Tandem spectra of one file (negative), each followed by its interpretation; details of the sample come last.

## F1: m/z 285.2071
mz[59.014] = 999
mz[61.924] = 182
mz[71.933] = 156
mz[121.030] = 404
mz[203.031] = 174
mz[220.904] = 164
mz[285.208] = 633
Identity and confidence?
Ion formula probably C16H29O4-. A better scan would help confirm this. Confidence 0.88. The spectrum may be mixed. Retention time: 18.9 min. CE 30.

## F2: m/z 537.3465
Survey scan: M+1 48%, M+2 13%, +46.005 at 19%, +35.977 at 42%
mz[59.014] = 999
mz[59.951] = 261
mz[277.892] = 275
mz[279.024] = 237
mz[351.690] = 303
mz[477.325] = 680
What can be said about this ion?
Losses from the precursor: C2H4O2 to 477.325. Retention time: 18.9 min. CE 30.

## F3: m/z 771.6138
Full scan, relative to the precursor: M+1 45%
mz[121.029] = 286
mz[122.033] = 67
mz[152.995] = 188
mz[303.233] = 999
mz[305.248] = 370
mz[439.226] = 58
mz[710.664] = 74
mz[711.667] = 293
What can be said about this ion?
Fragment formulas: 305.248 C20H33O2-, 303.233 C20H31O2-, 121.029 C7H5O2-. Ion formula probably C48H83O7-. Retention time: 19.0 min. CE 30.

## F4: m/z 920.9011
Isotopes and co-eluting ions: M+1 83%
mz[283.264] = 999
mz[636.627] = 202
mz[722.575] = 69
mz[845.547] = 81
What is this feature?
Ion formula probably C59H118NO5-. Confidence 0.64. Retention time: 19.1 min. CE 30.

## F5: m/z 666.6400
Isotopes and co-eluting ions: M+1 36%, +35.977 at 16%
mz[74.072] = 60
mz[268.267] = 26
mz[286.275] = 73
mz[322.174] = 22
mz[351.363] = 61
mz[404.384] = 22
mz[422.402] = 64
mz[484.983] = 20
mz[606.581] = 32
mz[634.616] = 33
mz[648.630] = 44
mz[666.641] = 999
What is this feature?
Losses from the precursor: H2O to 648.630, CH4O to 634.616. Fragments: 648.630 C42H82NO3-, 351.363 C24H47O-, 286.275 C17H36NO2-. Tentatively the lipid Cer 42:0;O3 (C42H85NO4, [M-H]-). Retention time: 19.1 min. CE 30.

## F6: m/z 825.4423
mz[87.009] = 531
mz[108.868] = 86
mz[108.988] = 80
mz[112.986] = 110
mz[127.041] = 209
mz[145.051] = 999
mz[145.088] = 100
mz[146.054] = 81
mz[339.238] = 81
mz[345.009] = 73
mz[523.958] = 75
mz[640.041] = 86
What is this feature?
Unassigned. The spectrum may be mixed. Retention time: 19.1 min. CE 30.

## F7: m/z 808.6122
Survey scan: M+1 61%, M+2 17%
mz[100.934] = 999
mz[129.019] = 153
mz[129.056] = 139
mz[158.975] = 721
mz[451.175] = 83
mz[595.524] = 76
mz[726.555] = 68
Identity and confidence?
No annotation. Retention time: 19.2 min. CE 30.

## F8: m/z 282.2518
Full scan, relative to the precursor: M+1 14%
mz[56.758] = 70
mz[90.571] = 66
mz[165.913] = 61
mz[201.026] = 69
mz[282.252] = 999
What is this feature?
Ion formula probably C18H33O2-. The selected precursor is its M+1 isotope peak. Retention time: 19.2 min. CE 30.

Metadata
Species: Caenorhabditis elegans
Acquired on: Thermo Orbitrap ID-X Tribrid
Sample metadata: genotype: wild type; method: negative mode lipidomics, C18; medium: NGM plates with OP50, 51 mM NaCl; time: day 1 adult; material: whole worms (day 1 adults); sample source: C.Elegans tissue
Dataset: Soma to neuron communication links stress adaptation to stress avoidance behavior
